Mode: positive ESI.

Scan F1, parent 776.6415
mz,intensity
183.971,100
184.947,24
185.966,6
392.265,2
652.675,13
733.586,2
Ion formula probably C44H89NO7P+. The selected precursor is its M+2 isotope peak. RT 3772 s.

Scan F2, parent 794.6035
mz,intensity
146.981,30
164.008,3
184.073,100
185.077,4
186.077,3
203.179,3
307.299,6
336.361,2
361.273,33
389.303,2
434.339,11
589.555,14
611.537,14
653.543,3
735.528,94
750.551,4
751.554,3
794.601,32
Likely the lipid PC O-38:5 (C46H84NO7P, [M+H]+). (p = 0.88). RT 3766 s.
Assigned peaks: 794.601: C46H85NO7P+ (precursor) | 611.537: C41H71O3+ | 589.555: C39H73O3+ | 434.339: C23H49NO4P+ | 361.273: C23H37O3+ | 307.299: C21H39O+ | 184.073: C5H15NO4P+

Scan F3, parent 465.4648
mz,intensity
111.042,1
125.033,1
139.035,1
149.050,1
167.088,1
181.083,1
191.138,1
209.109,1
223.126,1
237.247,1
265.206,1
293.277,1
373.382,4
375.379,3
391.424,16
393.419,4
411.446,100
Ion formula probably C31H61O2+. Another ion of the same compound would help confirm this. Much of the strong signal is not assigned to this ion. RT 3770 s.

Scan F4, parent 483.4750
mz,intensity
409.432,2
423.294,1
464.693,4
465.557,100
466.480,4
Ion formula C31H63O3+; adduct and structure open. This scan alone may not settle the call. Much of the strong signal is not assigned to this ion. RT 3773 s.

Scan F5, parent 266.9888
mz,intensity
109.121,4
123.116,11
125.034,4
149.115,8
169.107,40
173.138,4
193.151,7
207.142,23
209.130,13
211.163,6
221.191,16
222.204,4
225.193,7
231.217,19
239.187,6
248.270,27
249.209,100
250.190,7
Likely inorganic or metal-containing ion. This scan alone may not settle the call. (p = 0.78). RT 3765 s.

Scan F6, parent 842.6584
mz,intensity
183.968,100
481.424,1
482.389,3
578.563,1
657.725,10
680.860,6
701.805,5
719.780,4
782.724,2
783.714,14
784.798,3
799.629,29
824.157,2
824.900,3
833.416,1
Ion formula probably C48H93NO8P+. This scan alone may not settle the call. Much of the strong signal is not assigned to this ion. RT 3758 s.

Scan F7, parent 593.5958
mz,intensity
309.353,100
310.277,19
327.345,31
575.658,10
Ion formula probably C38H77N2O2+. This scan alone may not settle the call. RT 3774 s.

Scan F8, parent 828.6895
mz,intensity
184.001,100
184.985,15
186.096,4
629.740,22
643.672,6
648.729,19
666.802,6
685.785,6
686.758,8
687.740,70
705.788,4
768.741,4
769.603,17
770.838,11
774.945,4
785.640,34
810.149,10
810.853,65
Ion formula probably C48H94NO9+. This scan alone may not settle the call. RT 3770 s.

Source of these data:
Source: Homo sapiens
Mass spectrometer: LTQ Orbitrap Velos
Time: 7 hours
Treatment: MERS-CoV expressing RFP infection
Material: Calu-3 2B4 cells
Method: lipidomics, positive mode
Data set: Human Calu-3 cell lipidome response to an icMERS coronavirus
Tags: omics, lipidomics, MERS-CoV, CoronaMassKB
